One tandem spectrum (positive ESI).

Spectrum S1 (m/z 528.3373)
s (> 40 %): [86.097 [C5H12N+], 296.196 [C15H26N3O3+]]
m (10–40 %): [70.066 [C4H8N+], 116.071 [C5H10NO2+], 72.081 [C4H10N+], 183.113 [C9H15N2O2+], 201.124 [C9H17N2O3+], 185.164 [C10H21N2O+], 215.139 [C10H19N2O3+]]
w (≤ 10 %): [515.483, 291.680, 136.076 [C8H10NO+], 301.211, 173.127]
ID: Ion formula probably C25H46N5O7+. Retention time: 7.2 min.
Structure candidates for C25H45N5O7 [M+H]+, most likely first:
  CCC(C)C(NC(=O)C(N)CO)C(=O)NC(C(=O)NC(C(=O)N1CCCC1C(=O)O)C(C)CC)C(C)C (in silico), p=6%
  CCC(C)C(N)C(=O)NC(C(=O)NC(CO)C(=O)NC(C(=O)N1CCCC1C(=O)O)C(C)CC)C(C)C (in silico), p=5%
  not listed, p=89%

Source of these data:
The study covers: Bacteria, Fungi
Mass spectrometer: Q Exactive Plus
Study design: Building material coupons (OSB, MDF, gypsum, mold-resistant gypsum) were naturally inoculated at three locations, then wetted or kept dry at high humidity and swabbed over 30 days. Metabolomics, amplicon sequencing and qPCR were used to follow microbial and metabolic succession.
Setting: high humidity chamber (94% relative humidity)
Material: building material coupon swab
Project: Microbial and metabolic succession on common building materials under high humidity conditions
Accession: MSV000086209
